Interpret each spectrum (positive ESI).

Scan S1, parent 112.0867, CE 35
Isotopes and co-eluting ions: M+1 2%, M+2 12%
70.0648:100[C4H8N+ (CH2N2 lost)]
Result: C5H10N3+; most likely C5H9N3 as [M+H]+. No structure assigned. Estimated probability 0.87. Eluted at 357 s.
Structure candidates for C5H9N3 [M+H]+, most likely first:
- 2,5-dihydropyrrole-1-carboximidamide, N=C(N)N1CC=CC1: 30%
- pyrrolidin-2-ylcyanamide, N#CNC1CCCN1: 17%
- none of these: 53%

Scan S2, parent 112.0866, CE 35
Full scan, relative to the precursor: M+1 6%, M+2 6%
70.0648:100[C4H8N+ (CH2N2 lost)]
Result: C5H10N3+; most likely C5H11N3O as [M+H-H2O]+. No structure assigned. Another ion of the same compound would help confirm this. Estimated probability 0.78. Eluted at 360 s.

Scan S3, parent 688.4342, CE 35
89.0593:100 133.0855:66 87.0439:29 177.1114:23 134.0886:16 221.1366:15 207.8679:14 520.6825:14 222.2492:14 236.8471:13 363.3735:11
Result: No confident match or formula. The spectrum may be mixed. Eluted at 362 s.

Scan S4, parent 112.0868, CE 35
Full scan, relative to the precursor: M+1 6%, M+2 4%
70.0648:100[C4H8N+ (CH2N2 lost)]
Result: C5H10N3+; most likely C5H9N3 as [M+H]+. No structure assigned. Estimated probability 0.87. Eluted at 363 s.
Structure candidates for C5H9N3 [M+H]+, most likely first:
- 2,5-dihydropyrrole-1-carboximidamide, N=C(N)N1CC=CC1: 30%
- pyrrolidin-2-ylcyanamide, N#CNC1CCCN1: 17%
- none of these: 53%

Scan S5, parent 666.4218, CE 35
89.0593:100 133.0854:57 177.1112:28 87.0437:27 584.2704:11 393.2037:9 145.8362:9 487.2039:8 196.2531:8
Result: Not annotated. The spectrum may be mixed. Eluted at 364 s.

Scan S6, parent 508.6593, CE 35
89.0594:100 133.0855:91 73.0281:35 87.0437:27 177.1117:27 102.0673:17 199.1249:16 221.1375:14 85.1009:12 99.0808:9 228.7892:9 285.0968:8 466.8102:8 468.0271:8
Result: Unknown. The spectrum may be mixed. Eluted at 365 s.

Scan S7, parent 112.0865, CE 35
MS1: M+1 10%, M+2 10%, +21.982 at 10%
70.0648:100[C4H8N+ (CH2N2 lost)]
Result: C5H10N3+; most likely C5H9N3 as [M+H]+. No structure assigned. Estimated probability 0.87. Eluted at 366 s.
Structure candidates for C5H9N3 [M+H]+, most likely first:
- 2,5-dihydropyrrole-1-carboximidamide, N=C(N)N1CC=CC1: 30%
- pyrrolidin-2-ylcyanamide, N#CNC1CCCN1: 17%
- none of these: 53%

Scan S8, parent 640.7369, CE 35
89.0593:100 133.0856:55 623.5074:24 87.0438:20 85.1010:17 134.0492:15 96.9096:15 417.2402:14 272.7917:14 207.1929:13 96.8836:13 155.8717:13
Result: Not annotated. The spectrum may be mixed. Eluted at 366 s.

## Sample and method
Sample origin: Homo sapiens
Mass spectrometer: Obitrap ID-X Tribrid
Decomposition stage: Skeletonised
Time: 219 days post-mortem
Clinical group: deceased body donor
Method: HILIC, positive ESI, metabolomics
Material: tibial bone
Data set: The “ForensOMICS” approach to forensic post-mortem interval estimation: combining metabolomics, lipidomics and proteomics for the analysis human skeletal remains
